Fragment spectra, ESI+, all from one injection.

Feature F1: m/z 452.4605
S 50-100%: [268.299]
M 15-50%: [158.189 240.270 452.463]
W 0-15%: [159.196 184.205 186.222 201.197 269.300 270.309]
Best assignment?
Best ion formula, uncertain: C29H59N2O+. What was isolated is the M+1 isotope of that ion. Elutes at 549 s.

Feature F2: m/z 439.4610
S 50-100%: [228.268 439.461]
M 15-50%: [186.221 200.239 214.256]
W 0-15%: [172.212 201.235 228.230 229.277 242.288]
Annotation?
Best ion formula, uncertain: C28H59N2O+. This ion alone may not settle the call. Elutes at 557 s.
Fragment ions: 186.221 C12H28N+; 228.230 C14H30NO+; 228.268 C15H34N+; 439.461 precursor

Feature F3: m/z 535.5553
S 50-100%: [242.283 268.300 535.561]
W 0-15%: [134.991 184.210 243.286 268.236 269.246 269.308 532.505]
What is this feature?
Formula candidates: C35H71N2O+ (score 0.52, explains 57%). Top candidate: [M+H]+ of C35H70N2O. Assuming C35H71N2O+: peaks explained: 268.300 C18H38N+, 242.283 C16H36N+. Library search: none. Elutes at 654 s.

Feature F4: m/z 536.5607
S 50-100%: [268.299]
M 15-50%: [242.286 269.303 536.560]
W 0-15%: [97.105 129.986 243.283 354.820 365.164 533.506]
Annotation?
Likely formula C35H70N2O ([M+H]+, ion C35H71N2O+). What was isolated is the M+1 isotope of that ion. Elutes at 657 s.

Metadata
Source given for the study: animalia
Mass spectrometer: maXis
Preparation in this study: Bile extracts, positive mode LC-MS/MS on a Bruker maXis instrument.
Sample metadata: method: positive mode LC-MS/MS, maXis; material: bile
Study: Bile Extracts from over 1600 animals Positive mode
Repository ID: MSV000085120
